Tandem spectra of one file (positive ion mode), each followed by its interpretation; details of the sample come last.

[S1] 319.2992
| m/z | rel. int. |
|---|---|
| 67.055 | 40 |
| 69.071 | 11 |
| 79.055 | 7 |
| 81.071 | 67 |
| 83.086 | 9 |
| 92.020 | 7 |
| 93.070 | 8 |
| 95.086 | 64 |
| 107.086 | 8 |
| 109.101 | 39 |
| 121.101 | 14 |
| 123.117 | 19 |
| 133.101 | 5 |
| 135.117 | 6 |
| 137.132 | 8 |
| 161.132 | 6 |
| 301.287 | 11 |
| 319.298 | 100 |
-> Ranked ion formulas (unconfirmed): C22H39O+ (78% of fragment height). If C22H39O+: main product ions: 161.132 C12H17+, 137.132 C10H17+, 135.117 C10H15+, 133.101 C10H13+, 123.117 C9H15+, 121.101 C9H13+, 109.101 C8H13+, 107.086 C8H11+, 95.086 C7H11+, 93.070 C7H9+, 83.086 C6H11+, 81.071 C6H9+, 79.055 C6H7+, 69.071 C5H9+, 67.055 C5H7+. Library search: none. RT = 382 s

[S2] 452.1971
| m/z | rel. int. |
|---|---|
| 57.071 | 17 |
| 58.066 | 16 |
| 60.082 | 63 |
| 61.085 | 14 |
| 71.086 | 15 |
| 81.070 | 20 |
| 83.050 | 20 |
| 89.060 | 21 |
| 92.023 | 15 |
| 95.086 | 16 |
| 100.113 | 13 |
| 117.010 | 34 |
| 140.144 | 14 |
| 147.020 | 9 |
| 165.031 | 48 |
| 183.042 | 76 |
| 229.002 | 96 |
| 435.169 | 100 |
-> Best ion formula, uncertain: C19H36NO7P2+. A better scan would help confirm this. RT = 273 s

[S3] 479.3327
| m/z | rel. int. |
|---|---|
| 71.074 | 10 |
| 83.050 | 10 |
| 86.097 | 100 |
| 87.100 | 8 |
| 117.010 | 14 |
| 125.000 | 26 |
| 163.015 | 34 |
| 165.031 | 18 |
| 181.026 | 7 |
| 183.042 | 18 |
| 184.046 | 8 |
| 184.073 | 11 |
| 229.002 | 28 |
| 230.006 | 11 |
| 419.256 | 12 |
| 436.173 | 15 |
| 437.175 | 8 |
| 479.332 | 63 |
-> Small ions: 86.097 C5H12N+, 83.050 C5H7O+. No formula scored well. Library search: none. RT = 217 s

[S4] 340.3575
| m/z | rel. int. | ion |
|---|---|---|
| 57.071 | 27 | C4H9+ |
| 59.050 | 19 | C3H7O+ |
| 67.055 | 13 | C5H7+ |
| 69.071 | 11 | C5H9+ |
| 71.086 | 42 | C5H11+ |
| 81.070 | 19 | C6H9+ |
| 83.086 | 14 | C6H11+ |
| 85.102 | 32 | C6H13+ |
| 95.086 | 26 | C7H11+ |
| 97.101 | 16 | C7H13+ |
| 103.076 | 23 |  |
| 109.101 | 17 | C8H13+ |
| 121.065 | 18 |  |
| 123.117 | 10 | C9H15+ |
| 197.117 | 46 |  |
| 295.299 | 37 |  |
| 298.311 | 16 | C19H40NO+ (loss of C3H6) |
| 340.357 | 100 | C22H46NO+ precursor |
-> Best ion formula, uncertain: C22H46NO+. Estimated probability 0.53. RT = 274 s

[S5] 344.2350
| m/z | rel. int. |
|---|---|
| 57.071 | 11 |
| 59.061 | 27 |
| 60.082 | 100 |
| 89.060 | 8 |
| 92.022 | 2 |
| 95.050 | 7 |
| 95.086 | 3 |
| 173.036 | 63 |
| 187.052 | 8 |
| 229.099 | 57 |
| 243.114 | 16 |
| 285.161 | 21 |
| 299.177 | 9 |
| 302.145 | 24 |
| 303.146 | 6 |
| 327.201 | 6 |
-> Small ions: 95.050 C6H7O+, 89.060 C4H9O2+. No formula scored well. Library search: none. RT = 178 s

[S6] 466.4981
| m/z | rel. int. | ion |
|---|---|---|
| 57.071 | 3 | C4H9+ |
| 58.066 | 2 | C3H8N+ |
| 67.055 | 2 | C5H7+ |
| 71.086 | 10 | C5H11+ |
| 81.070 | 4 | C6H9+ |
| 85.065 | 2 | C5H9O+ |
| 85.102 | 4 | C6H13+ |
| 89.060 | 5 |  |
| 95.086 | 8 | C7H11+ |
| 97.102 | 2 | C7H13+ |
| 109.101 | 4 | C8H13+ |
| 123.117 | 2 | C9H15+ |
| 133.086 | 3 |  |
| 211.206 | 5 | C14H27O+ |
| 267.268 | 8 | C18H35O+ |
| 420.086 | 2 |  |
| 421.353 | 4 |  |
| 466.498 | 100 | C31H64NO+ precursor |
-> Ion C31H64NO+, likely [M]+ of C31H64NO; structure open. Estimated probability 0.75. RT = 462 s.
Chance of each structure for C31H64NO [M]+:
- CCCCCCCCCCCCCC(=O)CCCC[N+](C)(C)CCCCCCCCCCC (in silico), p=17%
- not listed, p=83%

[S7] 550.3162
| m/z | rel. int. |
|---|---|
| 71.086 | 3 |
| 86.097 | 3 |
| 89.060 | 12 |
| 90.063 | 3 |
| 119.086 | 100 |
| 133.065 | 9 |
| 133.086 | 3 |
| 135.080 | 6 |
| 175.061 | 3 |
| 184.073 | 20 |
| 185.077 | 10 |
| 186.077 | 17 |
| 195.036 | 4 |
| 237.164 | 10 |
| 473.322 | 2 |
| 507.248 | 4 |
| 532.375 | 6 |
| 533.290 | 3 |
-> Small ions: 133.065 C9H9O+, 119.086 C9H11+, 89.060 C4H9O2+. No formula scored well. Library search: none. RT = 207 s

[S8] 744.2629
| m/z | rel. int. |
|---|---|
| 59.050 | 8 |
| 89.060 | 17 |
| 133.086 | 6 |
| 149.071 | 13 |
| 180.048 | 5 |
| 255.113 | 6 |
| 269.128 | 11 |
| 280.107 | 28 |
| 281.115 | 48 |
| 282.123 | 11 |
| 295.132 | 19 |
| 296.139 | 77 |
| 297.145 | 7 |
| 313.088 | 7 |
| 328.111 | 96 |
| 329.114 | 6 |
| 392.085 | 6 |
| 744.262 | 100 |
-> Small ions: 149.071 C8H9N2O+, 133.086 C6H13O3+, 89.060 C4H9O2+. Often a marker: 89.060 (polyethylene glycol unit); isomers are possible. No formula scored well. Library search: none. RT = 179 s

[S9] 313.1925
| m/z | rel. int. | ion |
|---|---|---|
| 57.071 | 24 | C4H9+ |
| 71.086 | 3 |  |
| 81.070 | 3 |  |
| 91.055 | 2 |  |
| 92.020 | 5 |  |
| 95.050 | 7 |  |
| 95.086 | 6 | C7H11+ |
| 159.020 | 100 | C6H8O3P+ |
| 160.024 | 6 |  |
| 215.083 | 79 | C10H16O3P+ (loss of C7H14) |
| 216.086 | 6 |  |
| 220.124 | 9 |  |
| 235.147 | 10 | C11H24O3P+ (loss of C6H6) |
| 271.146 | 9 | C14H24O3P+ (loss of C3H6) |
| 271.227 | 2 |  |
| 284.296 | 3 |  |
-> Ion C17H30O3P+, likely [M+H]+ of C17H29O3P; structure open. Class: Benzene and substituted derivatives. Estimated probability 0.89. RT = 219 s

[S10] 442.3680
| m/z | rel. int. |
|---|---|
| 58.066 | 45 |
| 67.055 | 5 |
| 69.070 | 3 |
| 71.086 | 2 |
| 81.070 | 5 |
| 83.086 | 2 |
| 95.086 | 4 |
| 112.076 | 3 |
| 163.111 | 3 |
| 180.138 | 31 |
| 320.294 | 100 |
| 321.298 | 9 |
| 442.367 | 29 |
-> Best ion formula, uncertain: C29H48NO2+. RT = 439 s

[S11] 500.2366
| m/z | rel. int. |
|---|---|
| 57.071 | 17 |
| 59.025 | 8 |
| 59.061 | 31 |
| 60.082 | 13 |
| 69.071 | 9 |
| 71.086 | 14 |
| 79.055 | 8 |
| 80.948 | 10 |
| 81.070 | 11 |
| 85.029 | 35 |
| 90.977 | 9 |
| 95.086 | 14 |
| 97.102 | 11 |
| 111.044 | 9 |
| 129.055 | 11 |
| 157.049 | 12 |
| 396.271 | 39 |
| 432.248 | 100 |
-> Small ions: 129.055 C6H9O3+, 111.044 C6H7O2+, 97.102 C7H13+, 95.086 C7H11+, 85.029 C4H5O2+, 81.070 C6H9+, 71.086 C5H11+, 69.071 C5H9+. Often a marker: 85.029 (the acylcarnitine marker); isomers are possible. No formula scored well. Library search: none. RT = 292 s

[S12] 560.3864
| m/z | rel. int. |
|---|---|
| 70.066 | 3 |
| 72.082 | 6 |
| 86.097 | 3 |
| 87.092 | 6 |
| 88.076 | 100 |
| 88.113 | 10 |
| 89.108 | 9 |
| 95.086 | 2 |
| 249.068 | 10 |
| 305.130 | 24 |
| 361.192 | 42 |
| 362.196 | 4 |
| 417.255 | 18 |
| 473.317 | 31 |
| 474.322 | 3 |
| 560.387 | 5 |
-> Small ions: 89.108 C4H13N2+, 88.113 C5H14N+, 88.076 C4H10NO+, 87.092 C4H11N2+, 72.082 C4H10N+. No formula scored well. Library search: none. RT = 449 s

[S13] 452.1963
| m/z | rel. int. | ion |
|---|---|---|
| 57.071 | 8 | C4H9+ |
| 60.081 | 9 |  |
| 82.990 | 9 | H4O3P+ |
| 83.050 | 16 | C5H7O+ |
| 89.060 | 22 | C4H9O2+ |
| 92.020 | 7 |  |
| 117.010 | 34 |  |
| 145.122 | 6 | C8H17O2+ |
| 147.020 | 8 | C5H8O3P+ |
| 155.071 | 8 | C8H11O3+ |
| 165.031 | 52 | C5H10O4P+ |
| 183.042 | 71 |  |
| 229.002 | 100 |  |
| 258.279 | 6 | C16H36NO+ |
| 379.105 | 6 |  |
| 407.335 | 6 |  |
| 417.300 | 6 |  |
| 435.170 | 96 | C19H33O7P2+ (loss of NH3) |
-> Ion C19H36NO7P2+, likely [M+NH4]+ of C19H32O7P2; structure open. Estimated probability 0.88. RT = 201 s.
Chance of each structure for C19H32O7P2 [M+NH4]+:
- CC(C)(C)c1ccc(OP2OCC(CO)(COP(O)O)CO2)c(C(C)(C)C)c1 (in silico), p=19%
- not listed, p=81%

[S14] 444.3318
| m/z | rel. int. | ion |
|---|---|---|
| 57.071 | 40 | C4H9+ |
| 87.045 | 3 |  |
| 89.060 | 91 |  |
| 93.070 | 8 | C7H9+ |
| 121.065 | 75 | C8H9O+ |
| 133.086 | 46 |  |
| 147.080 | 12 | C10H11O+ |
| 149.096 | 4 |  |
| 165.091 | 40 | C10H13O2+ |
| 177.112 | 7 |  |
| 209.117 | 13 | C12H17O3+ |
| 233.190 | 20 | C16H25O+ |
| 277.216 | 15 |  |
| 315.180 | 87 |  |
| 316.184 | 7 |  |
| 427.305 | 100 |  |
| 428.309 | 13 |  |
| 444.332 | 20 | C24H46NO6+ precursor |
-> Composition C24H46NO6+; not identified further. Class: Benzene and substituted derivatives. Estimated probability 1.00. RT = 180 s

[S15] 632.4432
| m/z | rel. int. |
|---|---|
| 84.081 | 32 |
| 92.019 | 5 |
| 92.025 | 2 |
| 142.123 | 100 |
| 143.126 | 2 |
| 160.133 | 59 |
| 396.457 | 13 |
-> Small ions: 160.133 C8H18NO2+, 142.123 C8H16NO+, 84.081 C5H10N+. Often a marker: 84.081 (lysine or pipecolate immonium); isomers are possible. No formula scored well. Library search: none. RT = 453 s

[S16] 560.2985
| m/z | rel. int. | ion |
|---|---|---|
| 67.055 | 19 | C5H7+ |
| 69.071 | 8 | C5H9+ |
| 79.055 | 15 | C6H7+ |
| 81.071 | 18 | C6H9+ |
| 91.055 | 21 | C7H7+ |
| 93.070 | 16 | C7H9+ |
| 95.086 | 18 | C7H11+ |
| 102.055 | 95 | C4H8NO2+ |
| 105.070 | 9 | C8H9+ |
| 107.086 | 7 | C8H11+ |
| 119.086 | 15 | C9H11+ |
| 121.102 | 7 | C9H13+ |
| 129.055 | 8 | C6H9O3+ |
| 131.085 | 6 | C10H11+ |
| 133.101 | 9 | C10H13+ |
| 203.178 | 8 |  |
| 269.226 | 7 |  |
| 361.273 | 100 |  |
-> Ion C27H47NO9P+, likely [M+H]+ of C27H46NO9P; structure open. Class: Glycerophospholipids. Estimated probability 0.95. RT = 169 s

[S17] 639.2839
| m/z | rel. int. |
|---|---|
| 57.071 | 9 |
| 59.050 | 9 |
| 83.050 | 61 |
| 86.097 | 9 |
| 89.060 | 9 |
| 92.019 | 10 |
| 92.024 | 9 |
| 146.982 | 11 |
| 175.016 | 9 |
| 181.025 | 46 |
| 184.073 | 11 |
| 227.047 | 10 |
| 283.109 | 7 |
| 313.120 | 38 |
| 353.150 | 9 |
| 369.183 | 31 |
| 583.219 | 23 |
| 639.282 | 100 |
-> Small ions: 92.024 C4H2N3+, 89.060 C4H9O2+, 86.097 C5H12N+, 83.050 C5H7O+. No formula scored well. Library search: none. RT = 217 s

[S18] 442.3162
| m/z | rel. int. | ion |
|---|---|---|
| 57.071 | 15 | C4H9+ |
| 59.050 | 25 | C3H7O+ |
| 71.086 | 22 | C5H11+ |
| 85.102 | 16 | C6H13+ |
| 87.045 | 10 | C4H7O2+ |
| 92.020 | 3 |  |
| 117.055 | 100 | C5H9O3+ |
| 121.065 | 11 | C8H9O+ |
| 129.055 | 4 | C6H9O3+ |
| 135.080 | 3 |  |
| 147.080 | 2 |  |
| 165.091 | 8 | C10H13O2+ |
| 247.206 | 3 |  |
| 291.232 | 7 | C19H31O2+ |
| 299.149 | 35 |  |
| 425.290 | 5 | C24H41O6+ (loss of NH3) |
| 442.316 | 22 | C24H44NO6+ precursor |
-> [M+NH4]+ of C24H40O6; a weak lead is CCCCCCCCCc1ccc(OCCOCCOCCOCC(=O)OC)cc1 or something close to it. Estimated probability 0.52. RT = 239 s.
Chance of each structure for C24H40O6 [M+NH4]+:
- CCCCCCCCCc1ccc(OCCOCCOCCOCC(=O)OC)cc1, p=43%
- CCCCCCC(C)(C)c1ccc(OCCOCCOCCOCC(=O)OC)cc1 (in silico), p=4%
- not listed, p=53%

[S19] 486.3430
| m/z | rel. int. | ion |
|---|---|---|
| 57.071 | 11 | C4H9+ |
| 59.050 | 25 | C3H7O+ |
| 59.061 | 3 |  |
| 71.086 | 20 | C5H11+ |
| 85.102 | 12 | C6H13+ |
| 91.055 | 7 | C7H7+ |
| 117.055 | 100 | C5H9O3+ |
| 121.065 | 14 | C8H9O+ |
| 121.101 | 4 |  |
| 133.101 | 24 | C10H13+ |
| 135.080 | 4 |  |
| 161.081 | 3 |  |
| 165.091 | 5 | C10H13O2+ |
| 247.206 | 8 | C17H27O+ |
| 291.232 | 10 |  |
| 343.174 | 10 |  |
| 361.183 | 4 |  |
| 486.341 | 39 | C26H48NO7+ precursor |
-> [M+NH4]+ of C26H44O7; a weak lead is CCCCCCCCCc1ccc(OCCOCCOCCOCCOCC(=O)OC)cc1 or something close to it. Estimated probability 0.52. RT = 229 s.
Chance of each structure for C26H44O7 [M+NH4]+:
- CCCCCCCCCc1ccc(OCCOCCOCCOCCOCC(=O)OC)cc1, p=27%
- not listed, p=73%

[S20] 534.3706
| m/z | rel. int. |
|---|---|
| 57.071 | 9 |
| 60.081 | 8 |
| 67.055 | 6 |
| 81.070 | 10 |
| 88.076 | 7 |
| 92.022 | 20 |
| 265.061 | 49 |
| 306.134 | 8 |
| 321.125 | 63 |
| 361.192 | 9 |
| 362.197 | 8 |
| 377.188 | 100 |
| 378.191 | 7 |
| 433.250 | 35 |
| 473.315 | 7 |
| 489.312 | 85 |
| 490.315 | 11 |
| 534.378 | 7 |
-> Small ions: 88.076 C4H10NO+, 81.070 C6H9+, 67.055 C5H7+, 60.081 C3H10N+. No formula scored well. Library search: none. RT = 461 s

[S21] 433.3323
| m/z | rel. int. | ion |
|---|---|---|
| 55.055 | 6 | C4H7+ |
| 57.071 | 28 | C4H9+ |
| 59.050 | 100 | C3H7O+ |
| 59.061 | 18 |  |
| 83.050 | 23 | C5H7O+ |
| 83.086 | 7 | C6H11+ |
| 87.081 | 6 | C5H11O+ |
| 89.060 | 64 |  |
| 101.060 | 9 | C5H9O2+ |
| 101.096 | 9 | C6H13O+ |
| 103.076 | 33 | C5H11O2+ |
| 119.085 | 46 | C9H11+ |
| 133.086 | 25 |  |
| 147.101 | 9 | C7H15O3+ |
| 159.138 | 23 | C9H19O2+ |
| 321.027 | 37 |  |
| 377.091 | 59 |  |
| 378.095 | 15 |  |
-> Best ion formula, uncertain: C27H45O4+. The call may need more than this one scan. Estimated probability 0.54. RT = 168 s.
Chance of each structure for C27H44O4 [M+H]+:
- Calcitetrol, C=C1C(=CC=C2CCCC3(C)C2CCC3C(C)CCC(O)C(C)(C)O)CC(O)CC1O, p=12%
- not listed, p=88%

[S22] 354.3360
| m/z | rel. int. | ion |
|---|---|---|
| 57.071 | 8 | C4H9+ |
| 58.066 | 98 |  |
| 59.050 | 14 | C3H7O+ |
| 67.055 | 6 | C5H7+ |
| 69.071 | 25 | C5H9+ |
| 71.086 | 9 | C5H11+ |
| 81.071 | 12 | C6H9+ |
| 83.086 | 16 | C6H11+ |
| 87.045 | 9 | C4H7O2+ |
| 95.086 | 14 | C7H11+ |
| 97.102 | 18 | C7H13+ |
| 103.076 | 68 | C5H11O2+ |
| 109.101 | 16 | C8H13+ |
| 111.117 | 9 | C8H15+ |
| 123.117 | 9 | C9H15+ |
| 296.331 | 100 |  |
| 319.301 | 7 | C22H39O+ (loss of H2O + NH3) |
| 354.337 | 9 | C22H44NO2+ precursor |
-> Composition C22H44NO2+; not identified further. Estimated probability 0.99. RT = 300 s

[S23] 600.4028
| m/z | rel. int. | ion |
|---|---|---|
| 58.066 | 7 | C3H8N+ |
| 60.082 | 4 | C3H10N+ |
| 73.029 | 2 |  |
| 86.097 | 15 | C5H12N+ |
| 89.060 | 5 |  |
| 125.000 | 10 | C2H6O4P+ |
| 184.073 | 100 | C5H15NO4P+ |
| 600.403 | 11 | C32H59NO7P+ precursor |
-> Probably PC 24:2, C32H60NO8P, as [M+H-H2O]+. Estimated probability 0.73. RT = 279 s

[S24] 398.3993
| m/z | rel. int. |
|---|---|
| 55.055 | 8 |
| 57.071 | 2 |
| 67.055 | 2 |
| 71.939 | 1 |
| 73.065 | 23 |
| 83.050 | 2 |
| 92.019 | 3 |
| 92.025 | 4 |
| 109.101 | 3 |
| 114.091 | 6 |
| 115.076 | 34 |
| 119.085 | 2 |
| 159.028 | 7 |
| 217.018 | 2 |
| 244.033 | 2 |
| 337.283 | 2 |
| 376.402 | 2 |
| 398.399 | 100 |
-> Ranked ion formulas (unconfirmed): C25H52NO2+ (43% of fragment height). If right, neutral C25H51NO2, [M+H]+. If C25H52NO2+: peaks explained: 119.085 C9H11+, 115.076 C6H11O2+, 114.091 C6H12NO+, 109.101 C8H13+, 83.050 C5H7O+, 73.065 C4H9O+, 67.055 C5H7+, 57.071 C4H9+, 55.055 C4H7+. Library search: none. RT = 333 s

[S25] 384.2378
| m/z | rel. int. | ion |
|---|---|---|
| 58.066 | 4 |  |
| 59.050 | 3 |  |
| 59.061 | 17 |  |
| 60.082 | 14 | C3H10N+ |
| 81.071 | 8 | C6H9+ |
| 85.029 | 22 | C4H5O2+ |
| 85.065 | 2 |  |
| 95.086 | 4 |  |
| 99.045 | 100 | C5H7O2+ |
| 103.076 | 8 | C5H11O2+ |
| 109.101 | 2 |  |
| 121.028 | 4 | C7H5O2+ |
| 149.059 | 26 | C9H9O2+ |
| 150.064 | 2 |  |
| 161.095 | 2 |  |
| 178.087 | 3 |  |
| 230.989 | 2 |  |
| 307.259 | 3 |  |
-> Best ion formula, uncertain: C20H34NO6+. Estimated probability 0.56. RT = 172 s

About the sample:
Sample origin: Homo sapiens
MS platform: Q-Exactive MS
Study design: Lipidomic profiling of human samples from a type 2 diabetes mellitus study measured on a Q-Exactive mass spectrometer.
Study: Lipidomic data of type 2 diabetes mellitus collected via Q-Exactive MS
